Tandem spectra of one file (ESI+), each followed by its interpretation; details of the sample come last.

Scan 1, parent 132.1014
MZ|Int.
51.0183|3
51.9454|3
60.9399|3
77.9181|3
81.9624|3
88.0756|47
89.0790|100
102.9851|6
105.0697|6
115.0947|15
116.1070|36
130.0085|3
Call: C6H14NO2+; most likely C6H13NO2 as [M+H]+. No structure assigned. Much of the strong signal is not assigned to this ion. Retention 5.7 min.

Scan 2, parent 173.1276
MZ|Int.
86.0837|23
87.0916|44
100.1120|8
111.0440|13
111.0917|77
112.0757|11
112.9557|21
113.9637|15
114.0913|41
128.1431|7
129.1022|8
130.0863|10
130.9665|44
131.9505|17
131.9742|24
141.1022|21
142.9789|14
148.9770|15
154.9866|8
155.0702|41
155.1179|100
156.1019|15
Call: C8H17N2O2+; most likely C8H16N2O2 as [M+H]+. No structure assigned. (p = 0.89). Retention 5.8 min.
Peaks: 87.0916: C4H11N2+ loss of C4H6O2 | 100.1120: C6H14N+ loss of C2H3NO2 | 111.0917: C6H11N2+ loss of C2H6O2 | 112.0757: C6H10NO+ loss of C2H7NO | 114.0913: C6H12NO+ loss of C2H5NO | 129.1022: C6H13N2O+ loss of C2H4O | 130.0863: C6H12NO2+ loss of C2H5N | 141.1022: C7H13N2O+ loss of CH4O | 155.1179: C8H15N2O+ loss of H2O | 156.1019: C8H14NO2+ loss of NH3

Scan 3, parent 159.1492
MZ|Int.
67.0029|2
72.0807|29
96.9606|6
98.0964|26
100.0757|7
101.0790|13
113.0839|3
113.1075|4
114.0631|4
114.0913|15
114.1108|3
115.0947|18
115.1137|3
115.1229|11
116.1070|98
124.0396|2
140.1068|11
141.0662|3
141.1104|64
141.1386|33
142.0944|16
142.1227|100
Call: C8H19N2O+; most likely C8H18N2O as [M+H]+. No structure assigned. (p = 0.87). Retention 6.1 min.
Peaks: 72.0807: C4H10N+ loss of C4H9NO | 98.0964: C6H12N+ loss of C2H7NO | 100.0757: C5H10NO+ loss of C3H9N | 114.0913: C6H12NO+ loss of C2H7N | 115.1229: C6H15N2+ loss of C2H4O | 116.1070: C6H14NO+ loss of C2H5N | 141.1386: C8H17N2+ loss of H2O | 142.1227: C8H16NO+ loss of NH3

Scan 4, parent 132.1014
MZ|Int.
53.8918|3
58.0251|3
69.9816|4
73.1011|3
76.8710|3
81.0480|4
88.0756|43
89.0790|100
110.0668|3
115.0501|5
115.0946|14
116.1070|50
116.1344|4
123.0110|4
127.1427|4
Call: C6H14NO2+; most likely C6H13NO2 as [M+H]+. No structure assigned. Much of the strong signal is not assigned to this ion. Retention 6.2 min.

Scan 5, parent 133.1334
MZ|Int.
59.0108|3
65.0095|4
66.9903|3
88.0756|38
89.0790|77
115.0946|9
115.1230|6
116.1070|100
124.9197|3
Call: C6H17N2O+; most likely C6H16N2O as [M+H]+. No structure assigned. Likely class: Organonitrogen compounds. (p = 0.74). Retention 6.5 min.
Peaks: 88.0756: C4H10NO+ loss of C2H7N | 115.1230: C6H15N2+ loss of H2O | 116.1070: C6H14NO+ loss of NH3

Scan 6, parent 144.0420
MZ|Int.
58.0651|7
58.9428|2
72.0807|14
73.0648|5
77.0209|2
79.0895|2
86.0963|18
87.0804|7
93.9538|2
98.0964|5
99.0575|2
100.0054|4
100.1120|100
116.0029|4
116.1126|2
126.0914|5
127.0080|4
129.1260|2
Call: Unknown. Retention 6.8 min.

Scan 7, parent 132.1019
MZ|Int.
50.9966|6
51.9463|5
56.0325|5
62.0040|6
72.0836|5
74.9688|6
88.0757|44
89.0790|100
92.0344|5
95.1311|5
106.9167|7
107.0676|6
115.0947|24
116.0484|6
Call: C6H14NO2+; most likely C6H13NO2 as [M+H]+. No structure assigned. Much of the strong signal is not assigned to this ion. Retention 6.8 min.

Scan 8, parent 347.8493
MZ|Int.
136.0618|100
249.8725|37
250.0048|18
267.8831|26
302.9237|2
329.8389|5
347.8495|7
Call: Reads as inorganic or metal-containing ion. A better scan would help confirm this. (p = 0.71). Retention 7.0 min.

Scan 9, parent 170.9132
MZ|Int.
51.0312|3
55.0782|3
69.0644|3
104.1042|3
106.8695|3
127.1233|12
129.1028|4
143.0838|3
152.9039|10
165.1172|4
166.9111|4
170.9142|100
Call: Precursor loses H2O to 152.9039. Retention 7.0 min.

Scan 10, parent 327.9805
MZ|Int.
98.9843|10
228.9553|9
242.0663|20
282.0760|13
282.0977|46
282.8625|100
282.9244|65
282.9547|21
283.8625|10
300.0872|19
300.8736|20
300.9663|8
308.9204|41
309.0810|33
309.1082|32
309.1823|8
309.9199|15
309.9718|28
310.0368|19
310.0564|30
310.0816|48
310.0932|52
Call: Precursor loses H2O to 309.9718, C2H7N to 282.9244. Retention 7.0 min.

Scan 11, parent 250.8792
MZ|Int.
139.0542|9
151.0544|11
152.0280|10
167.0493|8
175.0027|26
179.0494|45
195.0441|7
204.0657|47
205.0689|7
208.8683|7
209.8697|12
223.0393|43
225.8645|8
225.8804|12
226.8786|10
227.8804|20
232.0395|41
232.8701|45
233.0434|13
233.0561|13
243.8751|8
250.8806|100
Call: Precursor loses H2O to 232.8701, C2H2O to 208.8683. Retention 7.0 min.

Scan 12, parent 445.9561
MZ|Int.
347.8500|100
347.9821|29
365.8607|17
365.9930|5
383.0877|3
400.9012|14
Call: Reads as inorganic or metal-containing ion. (p = 0.80). Retention 7.0 min.

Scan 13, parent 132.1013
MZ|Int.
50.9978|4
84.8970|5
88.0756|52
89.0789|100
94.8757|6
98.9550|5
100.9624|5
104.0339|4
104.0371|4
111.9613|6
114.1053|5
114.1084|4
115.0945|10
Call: C6H14NO2+; most likely C6H13NO2 as [M+H]+. No structure assigned. Much of the strong signal is not assigned to this ion. Retention 7.3 min.

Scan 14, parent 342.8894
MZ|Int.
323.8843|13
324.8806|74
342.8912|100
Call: Reads as inorganic or metal-containing ion. (p = 0.80). Retention 7.4 min.

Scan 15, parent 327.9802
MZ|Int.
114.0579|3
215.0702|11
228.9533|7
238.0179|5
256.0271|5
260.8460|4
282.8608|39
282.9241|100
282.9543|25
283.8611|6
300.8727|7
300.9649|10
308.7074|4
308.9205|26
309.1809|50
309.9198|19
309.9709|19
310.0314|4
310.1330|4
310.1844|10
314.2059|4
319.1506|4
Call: Reads as inorganic or metal-containing ion. (p = 0.80). Retention 7.6 min.

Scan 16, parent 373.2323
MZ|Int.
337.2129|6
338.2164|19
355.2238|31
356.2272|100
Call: Ion formula probably C18H33N2O6+. Retention 7.9 min.

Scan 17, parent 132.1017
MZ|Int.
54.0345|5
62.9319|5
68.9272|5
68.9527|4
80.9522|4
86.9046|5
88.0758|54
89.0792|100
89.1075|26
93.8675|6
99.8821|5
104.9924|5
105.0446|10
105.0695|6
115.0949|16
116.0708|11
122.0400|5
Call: C6H14NO2+; most likely C6H13NO2 as [M+H]+. No structure assigned. Much of the strong signal is not assigned to this ion. Retention 8.0 min.

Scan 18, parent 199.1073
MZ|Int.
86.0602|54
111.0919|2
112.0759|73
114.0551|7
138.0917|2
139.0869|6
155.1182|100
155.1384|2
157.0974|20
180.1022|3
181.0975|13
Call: Ion formula probably C9H15N2O3+. This spectrum alone may not be enough to confirm it. (p = 0.82). Retention 8.0 min.
Peaks: 86.0602: C4H8NO+ | 112.0759: C6H10NO+ loss of C3H5NO2 | 114.0551: C5H8NO2+ loss of C4H7NO | 139.0869: C7H11N2O+ loss of C2H4O2 | 155.1182: C8H15N2O+ loss of CO2 | 157.0974: C7H13N2O2+ loss of C2H2O | 181.0975: C9H13N2O2+ loss of H2O

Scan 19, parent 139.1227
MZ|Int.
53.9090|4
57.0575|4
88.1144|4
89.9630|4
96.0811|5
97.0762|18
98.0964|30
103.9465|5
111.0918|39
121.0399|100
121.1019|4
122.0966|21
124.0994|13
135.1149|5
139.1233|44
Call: Ion formula probably C8H15N2+. (p = 0.82). Retention 8.1 min.
Peaks: 96.0811: C6H10N+ loss of C2H5N | 97.0762: C5H9N2+ loss of C3H6 | 98.0964: C6H12N+ loss of C2H3N | 111.0918: C6H11N2+ loss of C2H4 | 122.0966: C8H12N+ loss of NH3 | 139.1233: precursor

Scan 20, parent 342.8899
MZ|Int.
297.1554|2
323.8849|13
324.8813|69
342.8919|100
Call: Reads as inorganic or metal-containing ion. (p = 0.80). Retention 8.1 min.

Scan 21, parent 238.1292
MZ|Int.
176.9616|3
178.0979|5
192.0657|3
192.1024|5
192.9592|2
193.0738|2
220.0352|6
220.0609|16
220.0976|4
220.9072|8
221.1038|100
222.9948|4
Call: Ion formula probably C10H16N5O2+. (p = 0.54). Retention 8.1 min.
Peaks: 178.0979: C9H12N3O+ loss of CH4N2O | 221.1038: C10H13N4O2+ loss of NH3

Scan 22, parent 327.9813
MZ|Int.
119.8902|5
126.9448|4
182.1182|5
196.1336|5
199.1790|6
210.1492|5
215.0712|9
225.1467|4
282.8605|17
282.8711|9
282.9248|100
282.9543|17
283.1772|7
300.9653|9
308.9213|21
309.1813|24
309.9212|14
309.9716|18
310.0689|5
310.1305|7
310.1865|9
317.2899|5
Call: Reads as inorganic or metal-containing ion. A better scan would help confirm this. (p = 0.67). Retention 8.3 min.

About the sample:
Source given for the study: environmental samples
Instrument: LTQ Orbitrap Velos Pro
Sample: setting: West Elk stream; microcosm type: abiotic; material: stream water; time: day 7; health: hydraulic fracturing unimpacted; treatment: DBNPA biocide
Project: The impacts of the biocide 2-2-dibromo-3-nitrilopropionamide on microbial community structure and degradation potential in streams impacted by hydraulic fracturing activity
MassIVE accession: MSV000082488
